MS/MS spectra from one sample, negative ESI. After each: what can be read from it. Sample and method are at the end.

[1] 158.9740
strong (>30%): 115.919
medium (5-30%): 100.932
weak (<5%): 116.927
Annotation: Reads as inorganic or metal-containing ion. It comes off at 7.0 min. Collision energy 30.

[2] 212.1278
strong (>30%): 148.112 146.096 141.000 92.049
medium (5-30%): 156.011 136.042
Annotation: Mass differences fit CH2O2 + H2O to 148.112. The spectrum may be mixed. It comes off at 7.1 min. Collision energy 30.

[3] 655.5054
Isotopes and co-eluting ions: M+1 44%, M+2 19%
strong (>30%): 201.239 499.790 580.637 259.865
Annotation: Reads as inorganic or metal-containing ion. It comes off at 7.1 min. Collision energy 30.

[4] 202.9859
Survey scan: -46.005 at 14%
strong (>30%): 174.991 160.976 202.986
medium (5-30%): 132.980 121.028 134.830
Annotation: Candidate ion formulas, none certain: C6H4ClN2O4- (80% of fragment height). Mass differences fit CO to 174.991, C2H2O to 160.976. It comes off at 7.0 min. Collision energy 30.

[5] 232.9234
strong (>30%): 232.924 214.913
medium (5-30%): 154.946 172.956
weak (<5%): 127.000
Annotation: Reads as inorganic or metal-containing ion. It comes off at 7.0 min. Collision energy 30.

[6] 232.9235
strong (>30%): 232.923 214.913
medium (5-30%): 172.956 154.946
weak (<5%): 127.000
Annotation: Reads as inorganic or metal-containing ion. It comes off at 7.0 min. Collision energy 30.

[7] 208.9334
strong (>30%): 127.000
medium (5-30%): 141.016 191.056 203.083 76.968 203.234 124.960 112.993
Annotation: Reads as magnesium adduct ion (MgC3H2O7Cl-). It comes off at 7.1 min. Collision energy 30.

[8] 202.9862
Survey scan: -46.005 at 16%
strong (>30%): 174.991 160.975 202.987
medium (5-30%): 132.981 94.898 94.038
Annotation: Candidate ion formulas, none certain: C6H4ClN2O4- (80% of fragment height). Mass differences fit CO to 174.991, C2H2O to 160.975. It comes off at 7.0 min. Collision energy 30.

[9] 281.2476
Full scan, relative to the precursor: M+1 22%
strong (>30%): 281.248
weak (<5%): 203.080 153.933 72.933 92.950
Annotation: Composition C18H33O2-; not identified further. It comes off at 6.9 min. Collision energy 30.

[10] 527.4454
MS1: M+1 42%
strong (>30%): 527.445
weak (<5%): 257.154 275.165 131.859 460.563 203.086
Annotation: C35H59O3-; most likely C35H60O3 as [M-H]-. No structure assigned. It comes off at 7.1 min. Collision energy 30.

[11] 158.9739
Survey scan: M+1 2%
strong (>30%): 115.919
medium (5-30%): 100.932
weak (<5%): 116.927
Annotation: Reads as inorganic or metal-containing ion. It comes off at 7.0 min. Collision energy 30.

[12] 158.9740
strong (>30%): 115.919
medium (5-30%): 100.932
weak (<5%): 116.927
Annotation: Reads as inorganic or metal-containing ion. It comes off at 7.1 min. Collision energy 30.

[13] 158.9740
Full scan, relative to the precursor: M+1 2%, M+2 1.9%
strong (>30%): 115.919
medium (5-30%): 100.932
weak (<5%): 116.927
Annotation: Reads as inorganic or metal-containing ion. It comes off at 7.1 min. Collision energy 30.

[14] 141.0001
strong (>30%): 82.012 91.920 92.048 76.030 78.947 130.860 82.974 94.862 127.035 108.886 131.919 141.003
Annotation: Reads as inorganic or metal-containing ion. The spectrum may be mixed. It comes off at 7.0 min. Collision energy 30.

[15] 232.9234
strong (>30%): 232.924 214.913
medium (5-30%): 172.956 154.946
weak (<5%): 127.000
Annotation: Reads as inorganic or metal-containing ion. It comes off at 7.1 min. Collision energy 30.

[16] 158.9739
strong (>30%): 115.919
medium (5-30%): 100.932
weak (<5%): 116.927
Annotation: Reads as inorganic or metal-containing ion. It comes off at 7.2 min. Collision energy 30.

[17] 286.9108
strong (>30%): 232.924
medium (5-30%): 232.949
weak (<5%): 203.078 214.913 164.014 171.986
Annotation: Candidate ion formulas, none certain: C10H5BrClO3- (51% of fragment height). It comes off at 7.2 min. Collision energy 30.

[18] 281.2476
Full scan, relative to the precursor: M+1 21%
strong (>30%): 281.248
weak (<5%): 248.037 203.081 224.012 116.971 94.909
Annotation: Ion formula probably C18H33O2-. It comes off at 7.0 min. Collision energy 30.

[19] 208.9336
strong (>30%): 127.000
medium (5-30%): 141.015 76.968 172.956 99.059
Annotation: Reads as magnesium adduct ion (MgC3H2O7Cl-). It comes off at 7.1 min. Collision energy 30.

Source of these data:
Sample origin: Homo sapiens
Instrument: Thermo Q Exactive Plus Orbitrap
Material: jejunum lumen supernatant
Time: time point 10
Method: CSH, negative mode
This injection: factor: Time point 10
Project: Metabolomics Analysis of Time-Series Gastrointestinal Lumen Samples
